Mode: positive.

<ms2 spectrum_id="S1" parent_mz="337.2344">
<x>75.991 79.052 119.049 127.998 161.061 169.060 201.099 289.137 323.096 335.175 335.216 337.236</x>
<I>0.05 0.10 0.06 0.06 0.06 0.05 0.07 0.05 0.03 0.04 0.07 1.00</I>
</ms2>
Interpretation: Best ion formula, uncertain: C20H33O4+. A better scan would help confirm this. Eluted at 242 s.

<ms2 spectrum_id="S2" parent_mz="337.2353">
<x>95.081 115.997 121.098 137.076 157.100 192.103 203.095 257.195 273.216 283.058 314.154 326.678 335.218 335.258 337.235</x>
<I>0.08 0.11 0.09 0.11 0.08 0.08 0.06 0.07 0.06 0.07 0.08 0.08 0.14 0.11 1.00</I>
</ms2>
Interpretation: Best ion formula, uncertain: C20H33O4+. A better scan would help confirm this. Eluted at 242 s.

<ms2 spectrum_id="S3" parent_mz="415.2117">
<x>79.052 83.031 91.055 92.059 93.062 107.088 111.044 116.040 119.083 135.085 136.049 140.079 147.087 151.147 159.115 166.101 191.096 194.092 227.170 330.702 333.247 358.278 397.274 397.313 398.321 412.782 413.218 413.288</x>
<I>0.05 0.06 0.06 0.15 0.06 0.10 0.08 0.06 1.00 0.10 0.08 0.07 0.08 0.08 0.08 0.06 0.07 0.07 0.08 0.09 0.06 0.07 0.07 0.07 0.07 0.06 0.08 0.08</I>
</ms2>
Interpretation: Composition C24H31O6+; not identified further. Much of the strong signal is not assigned to this ion. Eluted at 243 s.

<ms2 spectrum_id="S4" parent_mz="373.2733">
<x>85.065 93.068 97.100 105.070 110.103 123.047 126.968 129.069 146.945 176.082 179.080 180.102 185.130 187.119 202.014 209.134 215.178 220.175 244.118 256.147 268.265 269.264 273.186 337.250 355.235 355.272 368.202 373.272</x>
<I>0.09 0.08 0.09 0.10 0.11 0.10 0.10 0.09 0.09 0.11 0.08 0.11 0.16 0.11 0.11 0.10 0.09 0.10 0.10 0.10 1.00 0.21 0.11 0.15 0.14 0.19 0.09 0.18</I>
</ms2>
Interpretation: Best ion formula, uncertain: C24H37O3+. Much of the strong signal is not assigned to this ion. Eluted at 244 s.

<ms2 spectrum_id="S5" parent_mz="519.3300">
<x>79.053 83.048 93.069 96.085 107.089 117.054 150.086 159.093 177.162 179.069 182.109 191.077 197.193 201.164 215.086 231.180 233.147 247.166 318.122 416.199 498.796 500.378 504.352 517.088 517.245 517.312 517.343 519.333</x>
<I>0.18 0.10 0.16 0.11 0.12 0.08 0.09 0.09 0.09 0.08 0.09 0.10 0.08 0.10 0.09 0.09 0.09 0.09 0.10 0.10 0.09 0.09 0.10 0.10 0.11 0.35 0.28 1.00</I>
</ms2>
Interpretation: Small ions: 117.054 C5H9O3+, 93.069 C7H9+. Eluted at 246 s.

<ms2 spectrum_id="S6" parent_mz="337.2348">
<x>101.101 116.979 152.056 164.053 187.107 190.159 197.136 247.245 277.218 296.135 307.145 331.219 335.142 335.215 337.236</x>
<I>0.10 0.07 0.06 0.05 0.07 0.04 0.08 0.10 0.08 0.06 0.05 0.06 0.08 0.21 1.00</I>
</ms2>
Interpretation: Best ion formula, uncertain: C20H33O4+. A better scan would help confirm this. Eluted at 247 s.

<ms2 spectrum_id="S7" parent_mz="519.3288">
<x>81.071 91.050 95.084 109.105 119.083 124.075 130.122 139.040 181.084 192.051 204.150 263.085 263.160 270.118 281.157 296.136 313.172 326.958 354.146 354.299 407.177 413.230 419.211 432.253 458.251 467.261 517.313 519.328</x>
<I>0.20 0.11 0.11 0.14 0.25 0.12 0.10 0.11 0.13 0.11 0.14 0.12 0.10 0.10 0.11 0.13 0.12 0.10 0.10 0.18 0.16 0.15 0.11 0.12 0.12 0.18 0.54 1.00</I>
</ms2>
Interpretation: Composition C28H48NaO7+; not identified further. Another ion of the same compound would help confirm this. Eluted at 248 s.

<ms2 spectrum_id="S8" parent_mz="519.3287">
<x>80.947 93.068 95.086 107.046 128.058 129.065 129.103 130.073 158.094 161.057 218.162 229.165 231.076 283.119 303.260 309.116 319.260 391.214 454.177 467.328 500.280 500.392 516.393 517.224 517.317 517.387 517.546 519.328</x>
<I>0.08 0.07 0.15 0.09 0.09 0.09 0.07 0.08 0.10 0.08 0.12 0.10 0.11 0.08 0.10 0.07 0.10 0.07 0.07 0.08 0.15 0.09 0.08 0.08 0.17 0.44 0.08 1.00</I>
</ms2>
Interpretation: Small ions: 129.103 C6H13N2O+, 129.065 C5H9N2O2+, 95.086 C7H11+. Eluted at 250 s.

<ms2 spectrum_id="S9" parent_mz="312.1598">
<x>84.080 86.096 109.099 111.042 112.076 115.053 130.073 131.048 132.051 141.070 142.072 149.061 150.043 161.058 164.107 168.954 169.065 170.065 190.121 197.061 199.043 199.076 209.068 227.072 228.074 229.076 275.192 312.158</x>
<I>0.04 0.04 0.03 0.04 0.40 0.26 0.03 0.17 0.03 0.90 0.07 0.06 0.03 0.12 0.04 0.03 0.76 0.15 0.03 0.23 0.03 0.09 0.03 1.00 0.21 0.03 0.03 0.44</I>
<assignment>"C5H10N+" "C5H12N+" "" "" "C6H10NO+" "C9H7+" "" "C9H7O+" "" "C11H9+" "" "" "" "" "" "" "C12H9O+" "" "" "" "" "" "" "" "" "" "" "precursor"</assignment>
</ms2>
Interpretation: Composition C19H22NO3+; not identified further. Class: Benzodioxoles. Eluted at 256 s.

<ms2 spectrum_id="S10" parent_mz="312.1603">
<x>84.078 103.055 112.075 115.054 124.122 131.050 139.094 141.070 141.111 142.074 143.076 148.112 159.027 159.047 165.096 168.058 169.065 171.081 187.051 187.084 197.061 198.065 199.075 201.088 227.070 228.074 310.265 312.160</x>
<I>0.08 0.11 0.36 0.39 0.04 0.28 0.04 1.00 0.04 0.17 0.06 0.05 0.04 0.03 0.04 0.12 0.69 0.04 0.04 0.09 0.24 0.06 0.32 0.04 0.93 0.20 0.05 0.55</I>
<assignment>"" "C8H7+" "C6H10NO+" "C9H7+" "" "" "" "C11H9+" "" "" "" "C10H14N+" "" "" "" "" "C12H9O+" "" "" "" "" "" "C13H11O2+" "" "C14H11O3+" "" "" "precursor"</assignment>
</ms2>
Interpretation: Tentatively Piperettine, O=C(C=CC=CC=Cc1ccc2c(c1)OCO2)N1CCCCC1 (C19H21NO3, [M+H]+). Eluted at 257 s.
Possible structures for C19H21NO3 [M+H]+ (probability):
Piperettine, O=C(C=CC=CC=Cc1ccc2c(c1)OCO2)N1CCCCC1 (0.68)
none of these (0.32)

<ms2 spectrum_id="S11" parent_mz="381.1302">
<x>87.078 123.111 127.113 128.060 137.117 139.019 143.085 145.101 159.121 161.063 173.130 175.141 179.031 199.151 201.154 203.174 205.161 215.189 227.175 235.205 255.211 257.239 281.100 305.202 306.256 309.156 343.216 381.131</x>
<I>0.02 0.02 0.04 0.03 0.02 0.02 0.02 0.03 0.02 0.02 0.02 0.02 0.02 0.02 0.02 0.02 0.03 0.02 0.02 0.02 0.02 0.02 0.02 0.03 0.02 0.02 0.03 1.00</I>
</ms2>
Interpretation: Best ion formula, uncertain: C20H22NaO6+. Eluted at 257 s.

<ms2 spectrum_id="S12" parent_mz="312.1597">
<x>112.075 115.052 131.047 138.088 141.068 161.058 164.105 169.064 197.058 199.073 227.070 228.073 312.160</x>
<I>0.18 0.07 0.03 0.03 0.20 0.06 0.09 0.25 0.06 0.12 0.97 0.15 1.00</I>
<assignment>"C6H10NO+" "" "" "" "" "" "" "C12H9O+" "C13H9O2+" "" "C14H11O3+" "" "precursor"</assignment>
</ms2>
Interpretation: Tentatively Piperettine, O=C(C=CC=CC=Cc1ccc2c(c1)OCO2)N1CCCCC1 (C19H21NO3, [M+H]+). A better scan would help confirm this. Eluted at 259 s.
Possible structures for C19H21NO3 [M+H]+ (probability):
Piperettine, O=C(C=CC=CC=Cc1ccc2c(c1)OCO2)N1CCCCC1 (0.65)
none of these (0.35)

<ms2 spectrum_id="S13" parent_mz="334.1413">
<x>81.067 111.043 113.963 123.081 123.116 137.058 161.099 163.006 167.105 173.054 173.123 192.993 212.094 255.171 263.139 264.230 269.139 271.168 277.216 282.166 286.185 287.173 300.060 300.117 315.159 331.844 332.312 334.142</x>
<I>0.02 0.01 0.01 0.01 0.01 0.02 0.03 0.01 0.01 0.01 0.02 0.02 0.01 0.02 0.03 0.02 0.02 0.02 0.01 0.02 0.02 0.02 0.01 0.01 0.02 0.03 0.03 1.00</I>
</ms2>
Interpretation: Best ion formula, uncertain: C19H21NNaO3+. Another ion of the same compound would help confirm this. Eluted at 260 s.

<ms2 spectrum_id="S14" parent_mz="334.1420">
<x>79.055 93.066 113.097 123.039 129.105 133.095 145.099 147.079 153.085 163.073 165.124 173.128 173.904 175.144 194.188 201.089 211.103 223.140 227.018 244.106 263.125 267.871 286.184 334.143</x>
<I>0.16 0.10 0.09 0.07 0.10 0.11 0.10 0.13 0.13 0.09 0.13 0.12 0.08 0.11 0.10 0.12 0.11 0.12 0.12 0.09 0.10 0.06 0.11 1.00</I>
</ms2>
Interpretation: Composition C19H21NNaO3+; not identified further. Another ion of the same compound would help confirm this. Eluted at 262 s.

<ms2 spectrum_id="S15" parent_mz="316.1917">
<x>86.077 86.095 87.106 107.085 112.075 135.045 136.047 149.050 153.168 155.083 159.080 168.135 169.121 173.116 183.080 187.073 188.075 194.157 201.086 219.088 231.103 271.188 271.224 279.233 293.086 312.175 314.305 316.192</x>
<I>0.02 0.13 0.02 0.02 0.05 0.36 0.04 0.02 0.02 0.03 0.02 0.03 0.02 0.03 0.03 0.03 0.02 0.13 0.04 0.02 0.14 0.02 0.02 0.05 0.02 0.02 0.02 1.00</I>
<assignment>"" "C5H12N+" "" "C8H11+" "C6H10NO+" "C8H7O2+" "" "" "" "" "C11H11O+" "" "" "C9H17O3+" "C13H11O+" "" "" "" "" "" "" "" "" "" "" "" "" "precursor"</assignment>
</ms2>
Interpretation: [M+H]+ of C19H25NO3; a weak lead is piperettine, O=C(CCCCC=Cc1ccc2c(c1)OCO2)N1CCCCC1 or something close to it. Class: Benzodioxoles. Eluted at 264 s.
Possible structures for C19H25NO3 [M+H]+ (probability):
piperettine, O=C(CCCCC=Cc1ccc2c(c1)OCO2)N1CCCCC1 (0.34)
none of these (0.66)

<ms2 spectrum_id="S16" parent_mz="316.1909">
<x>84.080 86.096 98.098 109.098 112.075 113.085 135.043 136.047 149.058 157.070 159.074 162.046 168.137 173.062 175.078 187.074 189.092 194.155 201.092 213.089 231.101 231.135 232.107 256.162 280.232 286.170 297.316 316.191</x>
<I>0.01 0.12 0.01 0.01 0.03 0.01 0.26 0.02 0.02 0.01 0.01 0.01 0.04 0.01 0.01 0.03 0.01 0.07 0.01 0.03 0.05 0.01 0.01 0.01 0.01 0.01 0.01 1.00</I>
<assignment>"C5H10N+ tetrahydropyridinium (piperidine type)" "C5H12N+ from *N1CCCCC1" "" "" "C6H10NO+ from *C(=O)N1CCCCC1" "" "C8H7O2+" "" "" "" "" "" "" "" "" "C12H11O2+" "" "" "" "" "C14H15O3+ from *C(=O)CCCCC=Cc1ccc2c(c1)OCO2" "" "" "" "" "" "" "precursor"</assignment>
</ms2>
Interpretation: [M+H]+ of C19H25NO3, probably piperettine, O=C(CCCCC=Cc1ccc2c(c1)OCO2)N1CCCCC1. Class: Benzodioxoles. Eluted at 265 s.
Possible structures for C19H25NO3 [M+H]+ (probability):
piperettine, O=C(CCCCC=Cc1ccc2c(c1)OCO2)N1CCCCC1 (0.77)
none of these (0.23)

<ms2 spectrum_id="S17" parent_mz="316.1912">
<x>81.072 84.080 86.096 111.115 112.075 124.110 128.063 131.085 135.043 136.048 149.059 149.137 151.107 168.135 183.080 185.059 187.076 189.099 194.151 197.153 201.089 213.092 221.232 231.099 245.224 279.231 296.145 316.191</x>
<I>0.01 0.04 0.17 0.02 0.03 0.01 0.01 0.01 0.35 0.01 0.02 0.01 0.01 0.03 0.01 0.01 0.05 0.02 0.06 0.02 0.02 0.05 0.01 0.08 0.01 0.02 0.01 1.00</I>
<assignment>"" "C5H10N+ tetrahydropyridinium (piperidine type)" "C5H12N+ from *N1CCCCC1" "" "C6H10NO+ from *C(=O)N1CCCCC1" "" "" "" "C8H7O2+" "" "C9H9O2+ from *C=Cc1ccc2c(c1)OCO2" "" "" "" "C13H11O+" "" "C12H11O2+" "" "" "C12H21O2+" "" "" "" "" "" "" "" "precursor"</assignment>
</ms2>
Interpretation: [M+H]+ of C19H25NO3, probably piperettine, O=C(CCCCC=Cc1ccc2c(c1)OCO2)N1CCCCC1. Class: Benzodioxoles. Eluted at 266 s.
Possible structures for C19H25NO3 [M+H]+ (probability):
piperettine, O=C(CCCCC=Cc1ccc2c(c1)OCO2)N1CCCCC1 (0.77)
none of these (0.23)

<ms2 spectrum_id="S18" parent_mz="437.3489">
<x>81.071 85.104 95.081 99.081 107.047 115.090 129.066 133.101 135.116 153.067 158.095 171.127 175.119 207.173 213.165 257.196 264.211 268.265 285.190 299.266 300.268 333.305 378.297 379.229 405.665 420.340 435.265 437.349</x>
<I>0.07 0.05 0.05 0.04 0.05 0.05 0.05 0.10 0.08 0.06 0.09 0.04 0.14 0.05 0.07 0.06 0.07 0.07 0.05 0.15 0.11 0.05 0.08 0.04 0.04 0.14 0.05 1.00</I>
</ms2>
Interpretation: Small ions: 133.101 C10H13+, 99.081 C6H11O+. Eluted at 266 s.

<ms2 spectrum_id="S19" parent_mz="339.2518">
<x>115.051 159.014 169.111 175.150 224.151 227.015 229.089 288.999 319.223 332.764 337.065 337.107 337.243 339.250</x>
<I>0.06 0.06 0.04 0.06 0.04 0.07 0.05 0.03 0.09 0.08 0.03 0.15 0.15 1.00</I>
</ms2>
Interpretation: Best ion formula, uncertain: C20H35O4+. A better scan would help confirm this. Eluted at 267 s.

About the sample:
Sample origin: Homo sapiens
Mass spectrometer: maXis
Extract: methanol-water (1:1)
Clinical group: liver cirrhosis
Method: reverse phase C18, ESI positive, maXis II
Material: feces
Study: twin study
Accession: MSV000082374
